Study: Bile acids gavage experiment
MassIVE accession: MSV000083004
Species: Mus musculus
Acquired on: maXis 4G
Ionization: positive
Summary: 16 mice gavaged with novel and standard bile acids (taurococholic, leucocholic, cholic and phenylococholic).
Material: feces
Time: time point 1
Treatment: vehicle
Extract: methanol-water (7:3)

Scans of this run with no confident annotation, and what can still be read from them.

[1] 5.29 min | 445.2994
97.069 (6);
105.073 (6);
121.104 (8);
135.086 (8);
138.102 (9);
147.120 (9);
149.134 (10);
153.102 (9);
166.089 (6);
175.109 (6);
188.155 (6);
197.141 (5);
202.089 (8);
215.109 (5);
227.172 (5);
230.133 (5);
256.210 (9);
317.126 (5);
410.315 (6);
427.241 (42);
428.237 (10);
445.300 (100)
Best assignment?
Low-mass fragments fit 149.134 C11H17+.

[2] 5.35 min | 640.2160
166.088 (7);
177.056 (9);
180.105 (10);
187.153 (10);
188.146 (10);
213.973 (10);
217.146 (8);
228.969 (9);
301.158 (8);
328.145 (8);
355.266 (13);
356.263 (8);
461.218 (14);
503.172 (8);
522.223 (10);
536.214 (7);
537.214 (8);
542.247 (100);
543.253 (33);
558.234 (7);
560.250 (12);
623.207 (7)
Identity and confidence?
Neutral losses: H3PO4 to 542.247.

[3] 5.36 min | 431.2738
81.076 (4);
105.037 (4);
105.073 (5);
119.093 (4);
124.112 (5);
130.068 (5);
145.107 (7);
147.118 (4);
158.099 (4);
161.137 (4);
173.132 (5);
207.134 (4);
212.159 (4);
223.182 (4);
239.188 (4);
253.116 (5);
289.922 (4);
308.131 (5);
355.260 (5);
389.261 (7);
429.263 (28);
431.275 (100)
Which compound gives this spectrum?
Ion formula C24H40NaO5+; adduct and structure open. This scan alone may not settle the call.

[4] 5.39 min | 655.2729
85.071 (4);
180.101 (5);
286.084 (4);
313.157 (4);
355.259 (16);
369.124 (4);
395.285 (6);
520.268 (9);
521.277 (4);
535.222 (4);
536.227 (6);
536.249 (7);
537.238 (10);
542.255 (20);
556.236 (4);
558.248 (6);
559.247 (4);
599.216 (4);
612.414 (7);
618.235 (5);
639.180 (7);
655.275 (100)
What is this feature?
Ion formula probably C36H39N4O8+. This scan alone may not settle the call. (p = 0.75).
Peak formulas, by exact mass: m/z 369.124 C23H17N2O3+; m/z 536.227 C30H34NO8+; m/z 536.249 C30H36N2O7+•; m/z 542.255 C33H36NO6+; m/z 556.236 C33H34NO7+ (loss of C3H5N3O); m/z 558.248 C33H36NO7+ (loss of C3H3N3O); m/z 559.247 C32H35N2O7+ (loss of C4H4N2O); m/z 599.216 C32H31N4O8+ (loss of C4H8); m/z 655.275 C36H39N4O8+ precursor

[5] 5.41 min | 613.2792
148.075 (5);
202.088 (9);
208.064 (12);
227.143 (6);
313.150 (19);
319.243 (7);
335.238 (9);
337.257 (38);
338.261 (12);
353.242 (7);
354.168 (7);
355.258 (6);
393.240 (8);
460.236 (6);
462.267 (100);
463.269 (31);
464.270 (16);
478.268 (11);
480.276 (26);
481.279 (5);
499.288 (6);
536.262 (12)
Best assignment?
Ion C26H49N2O10S2+, likely [M+NH4]+ of C26H45NO10S2; structure open. Likely class: Steroids and steroid derivatives. (p = 0.73).
Candidates for C26H45NO10S2 [M+NH4]+, with the chance of each: 11% 3-Sulfocholyltaurine, CC(CCC(=O)NCCS(=O)(=O)O)C1CCC2C3C(O)CC4CC(OS(=O)(=O)O)CCC4(C)C3CC(O)C12C; 5% CC(CCC(=O)NCCS(=O)(=O)O)C1CCC2C3C(OS(=O)(=O)O)CC4CC(O)CCC4(C)C3CC(O)C12C; 84% not listed
Peak formulas, by exact mass: m/z 148.075 C9H10NO+; m/z 202.088 C12H12NO2+; m/z 208.064 C7H14NO4S+; m/z 227.143 C16H19O+; m/z 355.258 C19H35N2O4+; m/z 393.240 C18H37N2O5S+; m/z 460.236 C22H38NO7S+; m/z 462.267 C22H40NO9+

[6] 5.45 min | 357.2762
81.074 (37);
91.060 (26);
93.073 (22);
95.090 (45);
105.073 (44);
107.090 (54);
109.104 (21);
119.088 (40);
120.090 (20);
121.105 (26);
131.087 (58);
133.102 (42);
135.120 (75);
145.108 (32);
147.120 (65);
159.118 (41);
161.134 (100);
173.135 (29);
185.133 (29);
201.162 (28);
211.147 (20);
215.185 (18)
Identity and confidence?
Ion formula C24H37O2+; adduct and structure open. Much of the strong signal is not assigned to this ion.

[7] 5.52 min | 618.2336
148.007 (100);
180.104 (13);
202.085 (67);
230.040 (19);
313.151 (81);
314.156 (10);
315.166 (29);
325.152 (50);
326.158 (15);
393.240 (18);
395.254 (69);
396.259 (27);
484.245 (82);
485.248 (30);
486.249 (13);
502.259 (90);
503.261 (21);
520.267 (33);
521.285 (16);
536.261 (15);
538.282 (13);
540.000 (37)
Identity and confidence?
Ion C26H45NNaO10S2+, likely [M+Na]+ of C26H45NO10S2; structure open. Likely class: Steroids and steroid derivatives. This scan alone may not settle the call. (p = 0.89).
Candidates for C26H45NO10S2 [M+Na]+, with the chance of each: 10% CC(CCC(=O)NCCS(=O)(=O)O)C1C(O)CC2C3C(O)CC4CC(OS(=O)(=O)O)CCC4(C)C3CCC21C (in silico); 9% 3-Sulfocholyltaurine, CC(CCC(=O)NCCS(=O)(=O)O)C1CCC2C3C(O)CC4CC(OS(=O)(=O)O)CCC4(C)C3CC(O)C12C; 81% not listed
Peak formulas, by exact mass: m/z 148.007 C4H6NO3S+; m/z 315.166 C12H27O9+; m/z 538.282 C26H45NNaO7S+ (loss of SO3)

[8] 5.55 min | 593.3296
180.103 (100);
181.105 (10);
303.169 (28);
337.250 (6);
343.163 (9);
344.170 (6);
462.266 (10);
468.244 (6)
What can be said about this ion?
Tentatively Urobilinogen, CCC1=C(C)C(Cc2[nH]c(Cc3[nH]c(CC4NC(=O)C(C)=C4CC)c(C)c3CCC(=O)O)c(CCC(=O)O)c2C)NC1=O (C33H44N4O6, [M+H]+). Likely class: Tetrapyrroles and derivatives. (p = 0.62).
Candidates for C33H44N4O6 [M+H]+, with the chance of each: 62% Urobilinogen, CCC1=C(C)C(Cc2[nH]c(Cc3[nH]c(CC4NC(=O)C(C)=C4CC)c(C)c3CCC(=O)O)c(CCC(=O)O)c2C)NC1=O; 6% CCC1=C(C)C(Cc2[nH]c(Cc3[nH]c(CC4NC(=O)C(CC)=C4C)c(C)c3CCC(=O)O)c(CCC(=O)O)c2C)NC1=O; 32% not listed
Peak formulas, by exact mass: m/z 180.103 C10H14NO2+; m/z 337.250 C19H33N2O3+; m/z 343.163 C14H23N4O6+; m/z 462.266 C29H36NO4+
